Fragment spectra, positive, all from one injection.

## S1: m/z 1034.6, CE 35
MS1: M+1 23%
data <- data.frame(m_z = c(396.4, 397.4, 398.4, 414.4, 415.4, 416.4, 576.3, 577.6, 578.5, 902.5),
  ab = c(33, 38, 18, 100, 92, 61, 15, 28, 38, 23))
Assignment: Best ion formula, uncertain: C50H84NO21+. This scan alone may not settle the call. Estimated probability 0.88. RT 1277 s.

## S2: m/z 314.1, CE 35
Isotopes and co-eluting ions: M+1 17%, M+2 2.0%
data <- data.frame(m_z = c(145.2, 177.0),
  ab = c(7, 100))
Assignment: Best ion formula, uncertain: C18H20NO4+. This scan alone may not settle the call. RT 1575 s.

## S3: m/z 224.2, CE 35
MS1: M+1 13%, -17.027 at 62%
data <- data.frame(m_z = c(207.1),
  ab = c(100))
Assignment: Best ion formula, uncertain: C10H26NO4+. Another ion of the same compound would help confirm this. RT 1504 s.

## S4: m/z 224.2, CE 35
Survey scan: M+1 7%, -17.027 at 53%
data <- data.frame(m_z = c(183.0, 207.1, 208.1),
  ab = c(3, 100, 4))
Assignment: Best ion formula, uncertain: C10H26NO4+. Another ion of the same compound would help confirm this. RT 1507 s.

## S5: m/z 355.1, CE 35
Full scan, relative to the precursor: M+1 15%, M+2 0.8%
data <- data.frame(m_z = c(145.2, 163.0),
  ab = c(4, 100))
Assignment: Ion formula C16H19O9+; adduct and structure open. This scan alone may not settle the call. RT 1075 s.

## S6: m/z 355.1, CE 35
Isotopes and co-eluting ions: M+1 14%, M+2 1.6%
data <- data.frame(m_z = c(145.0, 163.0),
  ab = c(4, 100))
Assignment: Ion formula C16H19O9+; adduct and structure open. This scan alone may not settle the call. RT 1082 s.

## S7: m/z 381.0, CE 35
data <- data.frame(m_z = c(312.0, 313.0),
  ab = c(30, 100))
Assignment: Likely inorganic or metal-containing ion. This scan alone may not settle the call. Estimated probability 0.78. RT 1446 s.

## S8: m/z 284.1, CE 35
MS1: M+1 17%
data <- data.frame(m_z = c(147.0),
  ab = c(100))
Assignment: Likely siloxane background ion. This scan alone may not settle the call. Estimated probability 0.93. RT 1547 s.

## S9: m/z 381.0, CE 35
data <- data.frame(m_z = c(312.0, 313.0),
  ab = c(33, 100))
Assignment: Likely inorganic or metal-containing ion. This scan alone may not settle the call. Estimated probability 0.78. RT 1565 s.

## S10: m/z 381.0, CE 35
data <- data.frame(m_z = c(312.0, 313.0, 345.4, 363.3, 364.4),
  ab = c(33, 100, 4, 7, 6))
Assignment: Likely inorganic or metal-containing ion. This scan alone may not settle the call. Estimated probability 0.74. RT 1590 s.

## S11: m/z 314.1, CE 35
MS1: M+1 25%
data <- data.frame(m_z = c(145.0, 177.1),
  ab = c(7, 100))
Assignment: Best ion formula, uncertain: C18H20NO4+. This scan alone may not settle the call. RT 1531 s.

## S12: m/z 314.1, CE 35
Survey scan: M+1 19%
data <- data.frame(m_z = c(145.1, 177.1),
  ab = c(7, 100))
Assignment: Best ion formula, uncertain: C18H20NO4+. This scan alone may not settle the call. Estimated probability 0.79. RT 1570 s.

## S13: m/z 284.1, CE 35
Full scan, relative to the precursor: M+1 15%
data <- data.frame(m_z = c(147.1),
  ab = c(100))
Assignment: Likely siloxane background ion. This scan alone may not settle the call. Estimated probability 0.93. RT 1551 s.

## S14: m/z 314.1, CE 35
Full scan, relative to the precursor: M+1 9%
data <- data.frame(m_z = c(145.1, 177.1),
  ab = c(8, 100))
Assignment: Best ion formula, uncertain: C18H20NO4+. This scan alone may not settle the call. Estimated probability 0.84. RT 1533 s.

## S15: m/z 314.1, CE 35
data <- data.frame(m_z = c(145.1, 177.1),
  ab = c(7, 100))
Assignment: Best ion formula, uncertain: C18H20NO4+. This scan alone may not settle the call. RT 1537 s.

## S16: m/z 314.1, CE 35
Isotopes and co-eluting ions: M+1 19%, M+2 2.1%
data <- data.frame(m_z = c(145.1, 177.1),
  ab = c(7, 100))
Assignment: Best ion formula, uncertain: C18H20NO4+. This scan alone may not settle the call. RT 1577 s.

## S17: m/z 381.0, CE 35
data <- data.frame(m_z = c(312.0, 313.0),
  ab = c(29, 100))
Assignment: Likely inorganic or metal-containing ion. This scan alone may not settle the call. Estimated probability 0.78. RT 1602 s.

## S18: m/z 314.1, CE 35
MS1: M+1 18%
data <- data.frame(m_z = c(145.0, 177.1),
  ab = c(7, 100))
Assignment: Best ion formula, uncertain: C18H20NO4+. This scan alone may not settle the call. RT 1535 s.

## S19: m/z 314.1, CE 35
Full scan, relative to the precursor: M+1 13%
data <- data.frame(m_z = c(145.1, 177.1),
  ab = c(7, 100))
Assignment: Best ion formula, uncertain: C18H20NO4+. This scan alone may not settle the call. Estimated probability 0.79. RT 1566 s.

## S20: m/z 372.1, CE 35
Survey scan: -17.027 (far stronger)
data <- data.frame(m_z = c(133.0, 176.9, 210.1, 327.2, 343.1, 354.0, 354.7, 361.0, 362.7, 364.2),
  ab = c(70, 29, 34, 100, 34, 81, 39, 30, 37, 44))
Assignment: Best ion formula, uncertain: C16H22NO9+. Another ion of the same compound would help confirm this. RT 1077 s.

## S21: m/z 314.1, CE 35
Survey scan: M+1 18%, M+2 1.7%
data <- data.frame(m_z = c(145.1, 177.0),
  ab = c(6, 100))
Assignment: Best ion formula, uncertain: C18H20NO4+. This scan alone may not settle the call. RT 1573 s.

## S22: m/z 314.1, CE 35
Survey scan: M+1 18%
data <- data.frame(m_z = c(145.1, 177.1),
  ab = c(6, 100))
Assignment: Best ion formula, uncertain: C18H20NO4+. This scan alone may not settle the call. RT 1579 s.

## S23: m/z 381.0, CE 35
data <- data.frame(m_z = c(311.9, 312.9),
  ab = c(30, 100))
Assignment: Likely inorganic or metal-containing ion. This scan alone may not settle the call. Estimated probability 0.78. RT 1550 s.

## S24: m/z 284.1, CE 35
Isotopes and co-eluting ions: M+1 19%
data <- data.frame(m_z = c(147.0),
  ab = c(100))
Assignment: Likely siloxane background ion. This scan alone may not settle the call. Estimated probability 0.93. RT 1545 s.

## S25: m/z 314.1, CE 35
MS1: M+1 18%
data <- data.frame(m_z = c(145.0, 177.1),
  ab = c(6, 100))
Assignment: Best ion formula, uncertain: C18H20NO4+. This scan alone may not settle the call. RT 1572 s.

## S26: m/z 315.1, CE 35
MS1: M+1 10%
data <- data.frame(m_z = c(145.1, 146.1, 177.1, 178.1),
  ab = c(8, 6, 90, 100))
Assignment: Best ion formula, uncertain: C18H20NO4+. What was isolated is the M+1 isotope of that ion. Estimated probability 0.78. RT 1572 s.

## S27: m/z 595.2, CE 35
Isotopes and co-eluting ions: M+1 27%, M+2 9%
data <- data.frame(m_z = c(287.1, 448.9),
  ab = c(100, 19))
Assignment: Best ion formula, uncertain: C27H31O15+. This scan alone may not settle the call. Estimated probability 0.88. RT 1266 s.
Ranked candidates for C27H31O15 [M]+: Cyanidin-3-O-rutinoside, CC1OC(OCC2OC(Oc3cc4c(O)cc(O)cc4[o+]c3-c3ccc(O)c(O)c3)C(O)C(O)C2O)C(O)C(O)C1O: 0.26 | not listed: 0.74

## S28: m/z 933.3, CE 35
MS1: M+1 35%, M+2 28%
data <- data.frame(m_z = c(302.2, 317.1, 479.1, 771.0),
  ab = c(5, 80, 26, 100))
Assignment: Best ion formula, uncertain: C43H49O23+. This scan alone may not settle the call. RT 1153 s.

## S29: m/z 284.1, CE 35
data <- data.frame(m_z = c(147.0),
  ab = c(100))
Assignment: Likely siloxane background ion. This scan alone may not settle the call. Estimated probability 0.93. RT 1544 s.

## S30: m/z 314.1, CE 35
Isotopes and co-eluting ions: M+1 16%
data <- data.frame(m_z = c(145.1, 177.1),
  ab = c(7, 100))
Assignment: Best ion formula, uncertain: C18H20NO4+. This scan alone may not settle the call. RT 1568 s.

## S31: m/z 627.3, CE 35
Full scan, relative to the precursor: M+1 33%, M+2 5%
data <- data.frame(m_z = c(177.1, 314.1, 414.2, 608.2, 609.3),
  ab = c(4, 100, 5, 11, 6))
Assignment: Likely feruloyltyramine, COc1cc(C=CC(=O)NCCc2ccc(O)cc2)ccc1O or a close isomer (C18H19NO4, [2M+H]+). Another ion of the same compound would help confirm this. Estimated probability 0.74. RT 1572 s.

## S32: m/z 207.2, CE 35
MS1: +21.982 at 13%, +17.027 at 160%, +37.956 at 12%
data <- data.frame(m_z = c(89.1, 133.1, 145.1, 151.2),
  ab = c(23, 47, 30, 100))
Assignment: Best ion formula, uncertain: C10H23O4+. This scan alone may not settle the call. RT 1504 s.

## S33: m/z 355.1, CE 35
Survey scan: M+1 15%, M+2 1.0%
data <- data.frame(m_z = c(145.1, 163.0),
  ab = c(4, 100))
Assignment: Ion formula C16H19O9+; adduct and structure open. This scan alone may not settle the call. RT 1078 s.

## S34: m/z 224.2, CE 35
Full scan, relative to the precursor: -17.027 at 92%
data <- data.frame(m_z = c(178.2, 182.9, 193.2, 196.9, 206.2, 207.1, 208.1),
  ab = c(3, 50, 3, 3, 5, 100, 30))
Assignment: Best ion formula, uncertain: C10H26NO4+. Another ion of the same compound would help confirm this. RT 1554 s.

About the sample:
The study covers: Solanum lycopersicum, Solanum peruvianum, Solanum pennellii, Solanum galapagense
Instrument: LTQ-FT (Thermo Fisher Scientific)
Sample: cultivar: LA1777; organism: Solanum habrochaites; tissue: fruit
Dataset: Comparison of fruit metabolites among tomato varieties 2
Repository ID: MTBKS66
